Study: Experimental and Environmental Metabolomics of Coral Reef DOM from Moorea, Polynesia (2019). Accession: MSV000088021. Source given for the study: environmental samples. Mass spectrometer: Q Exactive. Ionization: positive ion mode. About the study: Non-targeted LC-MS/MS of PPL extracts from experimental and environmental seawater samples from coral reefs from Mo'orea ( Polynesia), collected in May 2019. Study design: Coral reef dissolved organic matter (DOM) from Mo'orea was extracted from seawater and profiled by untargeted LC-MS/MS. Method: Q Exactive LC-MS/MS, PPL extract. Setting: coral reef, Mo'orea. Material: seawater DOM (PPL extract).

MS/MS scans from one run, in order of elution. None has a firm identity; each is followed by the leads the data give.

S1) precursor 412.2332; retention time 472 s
81.0702 90 C6H9+
85.0650 733 C5H9O+
95.0856 112 C7H11+
107.0856 211 C8H11+
109.0649 158 C7H9O+
121.1013 165 C9H13+
123.0805 114 C8H11O+
125.0962 90 C8H13O+
131.0856 106 C10H11+
139.1120 76 C9H15O+
145.0862 161 C7H13O3+
149.0599 244 C9H9O2+
149.0962 209 C10H13O+
163.1119 110 C11H15O+
167.1069 999 C10H15O2+
185.1176 228 C10H17O3+
240.1573 240
331.1911 95 C20H27O4+
349.2016 72 C20H29O5+
359.1855 99 C21H27O5+
377.1583 79
377.1965 136 C21H29O6+
ID: Likely formula C21H30O7 ([M+NH4]+, ion C21H34NO7+). Estimated probability 0.84.

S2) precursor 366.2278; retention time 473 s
95.0857 117 C7H11+
159.1168 213 C12H15+
173.1324 178 C13H17+
183.1168 247 C14H15+
197.1326 138 C15H17+
201.1275 287 C14H17O+
225.1274 134
243.1383 999
243.1736 116 C17H23O+
257.1533 111 C17H21O2+
261.1489 204 C16H21O3+
271.1695 133 C18H23O2+
285.1491 150 C18H21O3+
285.1852 275 C19H25O2+
303.1595 229 C18H23O4+
303.1954 135 C19H27O3+
313.1802 216 C20H25O3+
331.1541 286
331.1910 545 C20H27O4+
349.1646 443
349.2019 260 C20H29O5+
366.2324 115
ID: Likely formula C20H28O5 ([M+NH4]+, ion C20H32NO5+). Estimated probability 0.93.

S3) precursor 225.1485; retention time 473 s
81.0701 239 C6H9+
93.0699 110 C7H9+
95.0492 133 C6H7O+
95.0856 289 C7H11+
105.0336 420 C7H5O+
105.0699 149 C8H9+
107.0856 118 C8H11+
119.0856 194 C9H11+
121.1013 263 C9H13+
123.0805 172 C8H11O+
133.1013 154 C10H13+
147.1169 126 C11H15+
149.0599 999
149.0961 158 C10H13O+
151.0755 102 C9H11O2+
161.1327 395 C12H17+
167.1069 95 C10H15O2+
171.1169 128 C13H15+
179.1431 178 C12H19O+
189.1275 168 C13H17O+
207.1381 257 C13H19O2+
225.1492 203 C13H21O3+ (precursor)
ID: Likely formula C13H20O3 ([M+H]+, ion C13H21O3+). Estimated probability 0.99.

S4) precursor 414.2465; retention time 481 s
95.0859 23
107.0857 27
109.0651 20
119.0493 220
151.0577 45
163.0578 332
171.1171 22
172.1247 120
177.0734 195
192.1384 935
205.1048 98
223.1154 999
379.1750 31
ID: Tentative formulas, best first: C25H36NO2S+ (score 0.86, explains 95%). Top candidate: [M+H]+ of C25H35NO2S. Under C25H36NO2S+: peaks explained: 223.1154 C13H19OS+, 205.1048 C13H17S+, 192.1384 C12H18NO+, 177.0734 C11H13S+, 163.0578 C10H11S+, 151.0577 C9H11S+, 119.0493 C8H7O+.

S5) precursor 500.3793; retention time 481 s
81.0704 38
85.0289 36
95.0495 44 C6H7O+
95.0860 45 C7H11+
97.0652 67 C6H9O+
99.0806 53 C6H11O+
101.0962 54 C6H13O+
107.0862 37
109.0652 40 C7H9O+
109.1017 38
115.0756 209 C6H11O2+
117.0912 999 C6H13O2+
119.0862 32
121.1016 35
123.0810 35
136.0620 65
146.0815 190
149.0969 39
175.1331 440 C9H19O3+
233.1751 187 C12H25O4+
291.2159 60
483.3527 75 C24H51O9+
ID: Likely PPG (8), CC(O)COC(C)COC(C)COC(C)COC(C)COC(C)COC(C)COC(C)CO (C24H50O9, [M+NH4]+). Likely class: Organooxygen compounds. Estimated probability 0.73.
Possible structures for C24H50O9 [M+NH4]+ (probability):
PPG (8), CC(O)COC(C)COC(C)COC(C)COC(C)COC(C)COC(C)COC(C)CO, p=0.73
OCCCOCCCOCCCOCCCOCCCOCCCOCCCOCCCO, p=0.05
CC(O)COC(C)COC(C)COC(C)COCC(C)OCC(C)OCC(C)OCC(C)O, p=0.04
something else, p=0.18

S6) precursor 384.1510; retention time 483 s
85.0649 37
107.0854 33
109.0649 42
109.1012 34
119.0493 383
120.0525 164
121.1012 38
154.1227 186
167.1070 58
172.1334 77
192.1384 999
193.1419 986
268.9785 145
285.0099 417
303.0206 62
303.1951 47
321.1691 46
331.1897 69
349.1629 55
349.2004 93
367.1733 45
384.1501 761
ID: Likely siloxane background ion. This scan alone may not settle the call. Estimated probability 0.93.

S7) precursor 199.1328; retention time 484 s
81.0701 70 C6H9+
83.0858 54 C6H11+
85.0650 35 C5H9O+
91.0544 35 C7H7+
93.0700 77 C7H9+
95.0490 31 C6H7O+
95.0856 57 C7H11+
105.0699 40 C8H9+
107.0857 77 C8H11+
109.1013 318 C8H13+
111.0805 35 C7H11O+
119.0857 56 C9H11+
121.1012 59 C9H13+
125.0964 30 C8H13O+
135.0804 34 C9H11O+
139.0759 36 C8H11O2+
143.0856 138
153.0911 31 C9H13O2+
157.1014 231
171.1168 75
181.0858 32
199.1329 999 C11H19O3+ (precursor)
ID: Likely formula C11H18O3 ([M+H]+, ion C11H19O3+). Estimated probability 0.89.

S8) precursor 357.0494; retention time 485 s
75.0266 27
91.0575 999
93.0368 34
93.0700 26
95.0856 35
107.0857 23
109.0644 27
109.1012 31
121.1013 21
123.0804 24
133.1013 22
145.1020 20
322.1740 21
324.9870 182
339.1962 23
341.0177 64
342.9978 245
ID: Tentative formulas, best first: C15H18ClN2O2S2+ (score 0.12, explains 68%).
